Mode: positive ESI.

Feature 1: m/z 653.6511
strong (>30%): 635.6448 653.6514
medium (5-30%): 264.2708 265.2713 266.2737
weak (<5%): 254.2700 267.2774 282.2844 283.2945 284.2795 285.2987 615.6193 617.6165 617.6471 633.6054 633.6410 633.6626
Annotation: Formula candidates: C41H85N2O3+ 0.31. Precursor loses H2O to 635.6448. RT = 541 s

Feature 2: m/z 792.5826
strong (>30%): 184.0736 [C5H15NO4P+] 758.5684 [C46H79O6P+•] 759.5721 792.5886 [C46H83NO7P+ (precursor)]
medium (5-30%): 783.5715 784.5754
weak (<5%): 125.0002 185.0771 607.5555 651.5206 760.5767 761.5876 780.5656 782.5695 785.5776
Annotation: Likely the lipid PC O-38:6 (C46H82NO7P, [M+H]+). RT = 382 s

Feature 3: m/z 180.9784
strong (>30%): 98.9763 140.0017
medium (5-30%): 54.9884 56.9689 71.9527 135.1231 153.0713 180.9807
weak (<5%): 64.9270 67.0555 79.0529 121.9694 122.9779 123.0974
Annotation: Likely inorganic or metal-containing ion. RT = 553 s

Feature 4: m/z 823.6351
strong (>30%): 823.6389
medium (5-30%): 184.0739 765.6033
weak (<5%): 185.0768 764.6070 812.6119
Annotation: A weak lead: PC O-40:5, C48H88NO7P, [M+H]+. What was isolated is the M+1 isotope of that ion. RT = 440 s

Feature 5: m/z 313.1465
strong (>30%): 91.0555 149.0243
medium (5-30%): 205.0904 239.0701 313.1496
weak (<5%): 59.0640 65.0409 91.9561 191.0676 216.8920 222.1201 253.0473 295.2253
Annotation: Formula candidates: C16H25O4S+ 0.23. Low-mass fragments fit 91.0555 C7H7+. Possible markers: 91.0555 (benzyl or tropylium). RT = 587 s

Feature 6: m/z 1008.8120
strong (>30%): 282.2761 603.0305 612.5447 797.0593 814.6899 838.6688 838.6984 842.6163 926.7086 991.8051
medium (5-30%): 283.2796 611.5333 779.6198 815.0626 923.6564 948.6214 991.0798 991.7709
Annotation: Ion formula probably C59H112N2O8P+. What was isolated is the M+1 isotope of that ion. RT = 524 s

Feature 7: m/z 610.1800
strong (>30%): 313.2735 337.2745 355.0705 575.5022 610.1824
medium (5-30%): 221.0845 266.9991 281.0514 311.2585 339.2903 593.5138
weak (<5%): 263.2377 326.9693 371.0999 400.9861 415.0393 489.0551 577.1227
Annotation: Likely siloxane background ion. RT = 460 s

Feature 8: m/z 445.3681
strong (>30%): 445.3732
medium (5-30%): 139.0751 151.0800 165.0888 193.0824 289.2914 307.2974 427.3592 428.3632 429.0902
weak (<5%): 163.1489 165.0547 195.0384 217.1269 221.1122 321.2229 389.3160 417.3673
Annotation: Precursor loses H2O to 427.3592. Low-mass fragments fit 163.1489 C12H19+. RT = 446 s

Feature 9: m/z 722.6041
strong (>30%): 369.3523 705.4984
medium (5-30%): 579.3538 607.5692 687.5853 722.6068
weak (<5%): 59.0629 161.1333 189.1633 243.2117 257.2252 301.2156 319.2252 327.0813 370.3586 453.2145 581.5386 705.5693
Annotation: Ion formula C47H80NO4+; adduct and structure open. RT = 531 s

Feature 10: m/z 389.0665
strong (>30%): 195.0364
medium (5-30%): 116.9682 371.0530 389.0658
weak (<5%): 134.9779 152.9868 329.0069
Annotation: The ion at 195.0364 would be the monomer if this is a proton-bound dimer. Formula candidates: C13H18N4O6PS+ 0.17. RT = 582 s

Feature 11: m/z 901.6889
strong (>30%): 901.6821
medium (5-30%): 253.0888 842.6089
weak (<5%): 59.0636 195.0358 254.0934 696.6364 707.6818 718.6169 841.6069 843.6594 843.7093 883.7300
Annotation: A weak lead: PC O-44:5, C52H96NO7P, [M+Na]+. What was isolated is the M+1 isotope of that ion. RT = 511 s

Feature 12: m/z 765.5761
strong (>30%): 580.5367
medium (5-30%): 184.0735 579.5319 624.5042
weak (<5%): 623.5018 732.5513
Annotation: Ion formula probably C43H83NaO7P+. Another ion of the same compound would help confirm this. RT = 376 s

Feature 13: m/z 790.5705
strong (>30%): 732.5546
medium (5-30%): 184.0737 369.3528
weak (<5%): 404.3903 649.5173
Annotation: Ion formula probably C46H81NO7P+. This scan alone may not settle the call. Some main peaks are unassigned, so the spectrum may be mixed. RT = 369 s

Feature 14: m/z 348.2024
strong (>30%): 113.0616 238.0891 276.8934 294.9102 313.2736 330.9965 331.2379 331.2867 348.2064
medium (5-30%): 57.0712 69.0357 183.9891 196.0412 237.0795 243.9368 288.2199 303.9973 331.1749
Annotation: Low-mass fragments fit 57.0712 C4H9+. RT = 548 s

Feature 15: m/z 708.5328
strong (>30%): 708.5382 [C41H75NO6P+ (precursor)]
medium (5-30%): 184.0743 [C5H15NO4P+] 506.4854 650.5209 691.3872
weak (<5%): 86.0933 455.7894 488.4690 593.4954 642.4246 678.9953
Annotation: Ion formula probably C41H75NO6P+. RT = 337 s

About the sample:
Species: Homo sapiens
Study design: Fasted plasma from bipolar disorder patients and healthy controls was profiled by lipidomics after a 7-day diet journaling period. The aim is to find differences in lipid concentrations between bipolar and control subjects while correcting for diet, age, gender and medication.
Method: positive mode QTOF
Material: fasted plasma
Clinical group: bipolar disorder (type I)
Data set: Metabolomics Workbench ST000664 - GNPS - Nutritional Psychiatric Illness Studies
